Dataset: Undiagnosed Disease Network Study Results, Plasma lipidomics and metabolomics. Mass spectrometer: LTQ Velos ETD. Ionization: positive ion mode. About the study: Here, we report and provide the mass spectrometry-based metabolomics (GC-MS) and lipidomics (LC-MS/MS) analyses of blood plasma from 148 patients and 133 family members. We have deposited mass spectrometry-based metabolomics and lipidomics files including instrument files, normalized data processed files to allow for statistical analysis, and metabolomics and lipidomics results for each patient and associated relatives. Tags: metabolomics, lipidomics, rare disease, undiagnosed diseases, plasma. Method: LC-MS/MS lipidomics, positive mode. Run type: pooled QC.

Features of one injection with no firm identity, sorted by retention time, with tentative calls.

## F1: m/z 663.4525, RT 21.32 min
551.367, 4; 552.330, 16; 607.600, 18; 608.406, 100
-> Ion formula C42H64O4P+; adduct and structure open. A better scan would help confirm this. Much of the strong signal is not assigned to this ion.

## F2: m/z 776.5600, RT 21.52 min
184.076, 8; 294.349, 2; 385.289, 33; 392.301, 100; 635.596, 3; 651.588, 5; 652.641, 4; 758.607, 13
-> Ion formula C45H79NO7P+; adduct and structure open.

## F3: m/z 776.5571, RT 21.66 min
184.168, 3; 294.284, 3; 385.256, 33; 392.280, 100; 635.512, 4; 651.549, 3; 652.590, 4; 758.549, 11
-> Probably PE O-40:7, C45H78NO7P, as [M+H]+. A better scan would help confirm this. Confidence 0.87.
Annotated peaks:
  758.549 C45H77NO6P+ (loss of H2O)
  392.280 C23H38NO4+

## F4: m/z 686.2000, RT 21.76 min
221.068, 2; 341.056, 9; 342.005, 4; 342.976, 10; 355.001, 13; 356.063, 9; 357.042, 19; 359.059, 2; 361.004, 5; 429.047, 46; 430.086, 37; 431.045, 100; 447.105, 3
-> Likely siloxane background ion. A better scan would help confirm this. Confidence 0.93.

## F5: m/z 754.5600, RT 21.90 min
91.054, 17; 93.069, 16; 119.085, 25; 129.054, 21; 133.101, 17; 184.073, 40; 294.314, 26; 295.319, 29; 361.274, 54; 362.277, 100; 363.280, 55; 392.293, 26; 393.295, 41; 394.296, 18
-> Low-mass fragments fit 133.101 C10H13+, 129.054 C6H9O3+, 119.085 C9H11+, 93.069 C7H9+, 91.054 C7H7+. Possible markers: 91.054 (benzyl or tropylium).

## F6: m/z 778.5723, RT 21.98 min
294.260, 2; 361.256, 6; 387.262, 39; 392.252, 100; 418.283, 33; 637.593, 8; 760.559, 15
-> Tentative composition C45H81NO7P+. A better scan would help confirm this.

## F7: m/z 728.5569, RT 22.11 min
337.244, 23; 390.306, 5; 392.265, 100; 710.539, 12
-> Ion formula C41H79NO7P+; adduct and structure open. A better scan would help confirm this.

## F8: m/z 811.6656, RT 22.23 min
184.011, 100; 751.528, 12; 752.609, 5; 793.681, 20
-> Tentative composition C47H92N2O6P+. A better scan would help confirm this.

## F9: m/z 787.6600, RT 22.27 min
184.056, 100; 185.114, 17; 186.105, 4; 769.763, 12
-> Tentative composition C45H90N2O6P+. What was isolated is the M+2 isotope of that ion.

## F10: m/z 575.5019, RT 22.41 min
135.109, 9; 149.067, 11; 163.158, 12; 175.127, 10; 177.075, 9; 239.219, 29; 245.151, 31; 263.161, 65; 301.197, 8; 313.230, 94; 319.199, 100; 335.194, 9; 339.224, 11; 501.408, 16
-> Ion formula C37H67O4+; adduct and structure open. A better scan would help confirm this. Much of the strong signal is not assigned to this ion.

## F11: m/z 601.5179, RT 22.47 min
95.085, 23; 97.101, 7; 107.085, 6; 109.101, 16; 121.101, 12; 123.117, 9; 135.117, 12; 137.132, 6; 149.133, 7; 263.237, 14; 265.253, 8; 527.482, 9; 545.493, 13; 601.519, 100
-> Tentative composition C39H69O4+. Confidence 0.85.
Annotated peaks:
  601.519 C39H69O4+ precursor
  545.493 C36H65O3+ (loss of C3H4O)
  527.482 C36H63O2+ (loss of C3H6O2)
  265.253 C18H33O+
  263.237 C18H31O+
  149.133 C11H17+
  137.132 C10H17+
  135.117 C10H15+
  123.117 C9H15+
  121.101 C9H13+
  109.101 C8H13+
  107.085 C8H11+
  97.101 C7H13+
  95.085 C7H11+

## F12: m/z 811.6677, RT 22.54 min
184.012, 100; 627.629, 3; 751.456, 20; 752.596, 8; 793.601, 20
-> Tentative composition C47H92N2O6P+.

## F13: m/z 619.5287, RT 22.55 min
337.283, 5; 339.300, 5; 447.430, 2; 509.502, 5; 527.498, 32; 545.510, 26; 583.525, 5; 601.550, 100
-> Tentative composition C39H71O5+. A better scan would help confirm this. Much of the strong signal is not assigned to this ion.

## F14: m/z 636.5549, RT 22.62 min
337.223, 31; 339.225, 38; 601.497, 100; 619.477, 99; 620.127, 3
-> Ion formula C39H74NO5+; adduct and structure open. A better scan would help confirm this. Much of the strong signal is not assigned to this ion.

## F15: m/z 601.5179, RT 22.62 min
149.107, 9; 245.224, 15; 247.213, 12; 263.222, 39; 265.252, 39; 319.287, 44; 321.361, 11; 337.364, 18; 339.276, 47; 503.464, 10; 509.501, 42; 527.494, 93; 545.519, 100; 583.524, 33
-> Tentative composition C39H69O4+. Much of the strong signal is not assigned to this ion.

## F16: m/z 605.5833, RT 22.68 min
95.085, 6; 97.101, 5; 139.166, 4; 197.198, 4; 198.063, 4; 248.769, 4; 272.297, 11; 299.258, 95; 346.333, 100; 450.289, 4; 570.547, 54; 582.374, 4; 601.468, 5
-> Likely inorganic or metal-containing ion. A better scan would help confirm this. Confidence 0.78.

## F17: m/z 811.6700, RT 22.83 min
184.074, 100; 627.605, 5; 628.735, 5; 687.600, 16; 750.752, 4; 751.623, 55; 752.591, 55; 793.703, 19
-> Tentative composition C47H92N2O6P+.

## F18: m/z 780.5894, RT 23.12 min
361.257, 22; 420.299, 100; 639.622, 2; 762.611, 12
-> Tentative composition C45H83NO7P+. A better scan would help confirm this. Confidence 0.71.

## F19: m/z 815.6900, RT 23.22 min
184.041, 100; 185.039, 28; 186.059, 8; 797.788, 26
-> Tentative composition C47H94N2O6P+. What was isolated is the M+2 isotope of that ion.

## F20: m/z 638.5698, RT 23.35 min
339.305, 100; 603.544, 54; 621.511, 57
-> Ion C39H76NO5+, likely [M+NH4]+ of C39H72O5; structure open. Much of the strong signal is not assigned to this ion.

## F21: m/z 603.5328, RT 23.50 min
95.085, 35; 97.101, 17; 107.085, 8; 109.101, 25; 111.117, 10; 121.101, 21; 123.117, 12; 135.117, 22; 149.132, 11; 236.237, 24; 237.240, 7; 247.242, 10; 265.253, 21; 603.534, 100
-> Ion C39H71O4+, likely [M+H-H2O]+ of C39H72O5; structure open. Class: Glycerolipids. Confidence 0.87.
Annotated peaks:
  603.534 C39H71O4+ precursor
  265.253 C18H33O+
  247.242 C18H31+
  149.132 C11H17+
  135.117 C10H15+
  123.117 C9H15+
  121.101 C9H13+
  111.117 C8H15+
  109.101 C8H13+
  107.085 C8H11+
  97.101 C7H13+
  95.085 C7H11+

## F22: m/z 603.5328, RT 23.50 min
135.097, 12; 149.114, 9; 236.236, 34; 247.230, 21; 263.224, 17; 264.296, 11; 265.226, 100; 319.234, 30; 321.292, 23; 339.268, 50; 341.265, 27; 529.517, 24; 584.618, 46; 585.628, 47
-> Tentative composition C39H71O4+. Much of the strong signal is not assigned to this ion.

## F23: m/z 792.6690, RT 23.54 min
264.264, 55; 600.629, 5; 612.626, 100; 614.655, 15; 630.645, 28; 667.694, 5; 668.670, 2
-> Probably HexCer 42:2;O2, C48H91NO8, as [M+H-H2O]+. Confidence 0.77.
Annotated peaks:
  612.626 C39H82NO3+

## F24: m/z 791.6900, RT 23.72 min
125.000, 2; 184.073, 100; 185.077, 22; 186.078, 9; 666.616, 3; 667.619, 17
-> A weak lead: PE-Cer 43:0;O2, C45H93N2O6P, [M+H]+. What was isolated is the M+2 isotope of that ion. Confidence 0.55.

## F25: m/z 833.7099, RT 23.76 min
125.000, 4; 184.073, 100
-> A weak lead: PC O-39:1, C47H94NO7P, [M+NH4]+. A better scan would help confirm this. Confidence 0.68.
Annotated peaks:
  184.073 C5H15NO4P+
  125.000 C2H6O4P+

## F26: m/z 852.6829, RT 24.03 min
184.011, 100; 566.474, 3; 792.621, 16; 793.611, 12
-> Tentative composition C50H95NO7P+. A better scan would help confirm this. Much of the strong signal is not assigned to this ion.

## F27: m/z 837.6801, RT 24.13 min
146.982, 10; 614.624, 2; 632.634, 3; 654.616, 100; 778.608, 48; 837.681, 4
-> Probably SM 42:1;O2, C47H95N2O6P, as [M+Na]+. Confidence 0.83.
Annotated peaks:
  837.681 C47H95N2NaO6P+ precursor
  778.608 C44H86NNaO6P+ (loss of C3H9N)
  146.982 C2H5NaO4P+

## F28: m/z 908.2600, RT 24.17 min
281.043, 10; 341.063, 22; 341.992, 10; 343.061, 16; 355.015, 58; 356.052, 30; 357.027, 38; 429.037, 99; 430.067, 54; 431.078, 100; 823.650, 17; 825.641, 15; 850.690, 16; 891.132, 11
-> Likely siloxane background ion. A better scan would help confirm this. Confidence 0.93.

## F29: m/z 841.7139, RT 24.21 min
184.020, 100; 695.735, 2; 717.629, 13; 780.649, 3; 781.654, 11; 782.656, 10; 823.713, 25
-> Tentative composition C49H98N2O6P+. A better scan would help confirm this. Much of the strong signal is not assigned to this ion.
